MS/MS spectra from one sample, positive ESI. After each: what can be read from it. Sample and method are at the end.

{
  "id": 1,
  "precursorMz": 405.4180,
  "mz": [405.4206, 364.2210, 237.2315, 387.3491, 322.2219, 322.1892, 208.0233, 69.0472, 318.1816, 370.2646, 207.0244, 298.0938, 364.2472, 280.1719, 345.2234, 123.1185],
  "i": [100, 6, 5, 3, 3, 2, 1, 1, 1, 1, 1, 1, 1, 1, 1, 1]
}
Ion formula probably C27H53N2+. This scan alone may not settle the call. tR 3.3 min.

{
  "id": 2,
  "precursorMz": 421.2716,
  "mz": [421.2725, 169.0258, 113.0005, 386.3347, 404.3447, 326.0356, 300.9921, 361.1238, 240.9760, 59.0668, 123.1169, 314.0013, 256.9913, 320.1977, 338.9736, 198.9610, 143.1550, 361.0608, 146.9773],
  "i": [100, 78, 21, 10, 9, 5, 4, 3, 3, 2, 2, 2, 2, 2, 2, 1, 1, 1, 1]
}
Formula candidates: C21H42O6P+ (score 0.13, explains 41%). tR 3.3 min.

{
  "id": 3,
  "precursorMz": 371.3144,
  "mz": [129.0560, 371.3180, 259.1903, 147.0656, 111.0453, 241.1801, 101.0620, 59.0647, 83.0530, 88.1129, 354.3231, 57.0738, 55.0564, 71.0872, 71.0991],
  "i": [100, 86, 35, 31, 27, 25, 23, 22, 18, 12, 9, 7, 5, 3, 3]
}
Ion formula C22H43O4+; adduct and structure open. This scan alone may not settle the call. tR 3.3 min.

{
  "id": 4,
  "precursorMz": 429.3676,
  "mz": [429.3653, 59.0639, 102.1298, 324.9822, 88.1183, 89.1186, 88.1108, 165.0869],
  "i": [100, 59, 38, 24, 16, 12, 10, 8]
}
Ion formula C24H49N2O4+; adduct and structure open. Another ion of the same compound would help confirm this. tR 3.3 min.

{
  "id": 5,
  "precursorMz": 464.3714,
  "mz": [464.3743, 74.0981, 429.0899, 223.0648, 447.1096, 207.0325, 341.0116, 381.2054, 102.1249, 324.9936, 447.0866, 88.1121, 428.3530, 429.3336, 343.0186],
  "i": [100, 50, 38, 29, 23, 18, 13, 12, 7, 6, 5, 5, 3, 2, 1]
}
Likely siloxane background ion. tR 3.4 min.

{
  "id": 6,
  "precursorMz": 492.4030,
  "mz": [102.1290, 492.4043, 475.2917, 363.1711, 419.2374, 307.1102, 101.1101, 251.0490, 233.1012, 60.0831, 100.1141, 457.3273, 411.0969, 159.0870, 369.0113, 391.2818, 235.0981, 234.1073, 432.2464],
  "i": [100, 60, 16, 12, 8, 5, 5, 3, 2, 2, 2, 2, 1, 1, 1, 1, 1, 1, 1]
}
Ion formula probably C28H55NNaO4+. Another ion of the same compound would help confirm this. tR 3.4 min.
Peak formulas, by exact mass: 102.1290: C6H16N+; 492.4043: C28H55NNaO4+ precursor

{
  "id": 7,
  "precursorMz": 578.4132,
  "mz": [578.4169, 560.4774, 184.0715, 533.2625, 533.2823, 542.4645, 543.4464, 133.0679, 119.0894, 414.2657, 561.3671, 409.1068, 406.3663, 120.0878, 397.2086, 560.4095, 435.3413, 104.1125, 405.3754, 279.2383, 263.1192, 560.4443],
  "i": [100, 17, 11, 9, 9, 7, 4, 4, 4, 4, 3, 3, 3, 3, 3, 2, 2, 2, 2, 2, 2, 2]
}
Ion formula probably C30H61NO7P+. This scan alone may not settle the call. tR 3.4 min.

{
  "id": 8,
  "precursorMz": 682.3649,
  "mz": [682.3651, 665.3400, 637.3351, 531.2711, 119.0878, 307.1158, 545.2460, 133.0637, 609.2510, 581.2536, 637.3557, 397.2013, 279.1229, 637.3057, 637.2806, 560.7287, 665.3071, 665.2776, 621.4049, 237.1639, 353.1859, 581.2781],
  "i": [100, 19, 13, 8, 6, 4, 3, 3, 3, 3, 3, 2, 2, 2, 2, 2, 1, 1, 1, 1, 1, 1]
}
Losses from the precursor: NH3 to 665.3400. Formula candidates: C41H49FN3O5+ (score 0.09, explains 74%). tR 3.4 min.

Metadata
Run type: pooled QC
Method: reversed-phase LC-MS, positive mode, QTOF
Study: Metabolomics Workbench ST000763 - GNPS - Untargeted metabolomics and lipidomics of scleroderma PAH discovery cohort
